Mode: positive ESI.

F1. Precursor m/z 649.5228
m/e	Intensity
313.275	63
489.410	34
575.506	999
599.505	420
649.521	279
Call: Tentative composition C43H69O4+. Observed at 5.4 min.

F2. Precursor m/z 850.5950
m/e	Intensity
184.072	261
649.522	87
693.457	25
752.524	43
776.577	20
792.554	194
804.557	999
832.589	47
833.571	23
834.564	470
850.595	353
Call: Probably PC 40:6;O, C48H84NO9P, as [M+H]+. Confidence 0.73. Observed at 5.6 min.
Assigned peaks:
- 649.522 C43H69O4+
- 752.524 C42H75NO8P+ (C6H10O lost)
- 792.554 C45H79NO8P+ (C3H6O lost)
- 804.557 C46H79NO8P+ (C2H6O lost)
- 832.589 C48H83NO8P+ (H2O lost)
- 834.564 C47H81NO9P+ (CH4 lost)
- 850.595 C48H85NO9P+ precursor

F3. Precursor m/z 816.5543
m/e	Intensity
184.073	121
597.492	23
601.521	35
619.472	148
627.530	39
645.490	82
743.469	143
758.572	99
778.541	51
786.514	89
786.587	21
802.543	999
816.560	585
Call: Tentative composition C47H79NO8P+. Observed at 5.5 min.
Assigned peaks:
- 743.469 C43H68O8P+ (C4H11N lost)
- 778.541 C44H77NO8P+ (C3H2 lost)
- 802.543 C46H77NO8P+ (CH2 lost)
- 816.560 C47H79NO8P+ precursor

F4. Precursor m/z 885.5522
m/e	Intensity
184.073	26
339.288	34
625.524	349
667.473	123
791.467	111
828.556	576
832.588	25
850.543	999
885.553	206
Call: Tentative composition C47H82O13P+. A better scan would help confirm this. Observed at 5.4 min.

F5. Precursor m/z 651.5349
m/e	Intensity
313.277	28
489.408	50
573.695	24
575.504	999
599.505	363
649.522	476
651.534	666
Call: Ranked ion formulas (unconfirmed): C43H71O4+, score 0.74. The first would be C43H70O4 as [M+H]+. Under C43H71O4+: fragments: 599.505 C39H67O4+, 575.504 C37H67O4+, 489.408 C35H53O+. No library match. Observed at 5.4 min.

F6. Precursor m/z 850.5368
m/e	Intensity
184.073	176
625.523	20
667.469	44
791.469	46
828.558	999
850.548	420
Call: Tentative composition C48H78NNaO8P+. This ion alone may not settle the call. Much of the strong signal is not assigned to this ion. Observed at 5.4 min.

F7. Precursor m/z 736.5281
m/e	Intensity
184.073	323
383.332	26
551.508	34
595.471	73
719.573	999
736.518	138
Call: Tentative composition C42H75NO7P+. Much of the strong signal is not assigned to this ion. Observed at 5.6 min.

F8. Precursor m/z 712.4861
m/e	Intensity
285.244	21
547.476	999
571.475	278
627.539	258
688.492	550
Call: Ranked ion formulas (unconfirmed): C37H72NNaO8P+, score 0.08. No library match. Observed at 5.7 min.

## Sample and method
Species: Rattus norvegicus
Preparation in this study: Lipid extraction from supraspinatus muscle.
Time: 30 days after surgery
Health: rotator cuff tear
Setting: right shoulder
Material: supraspinatus muscle
Project: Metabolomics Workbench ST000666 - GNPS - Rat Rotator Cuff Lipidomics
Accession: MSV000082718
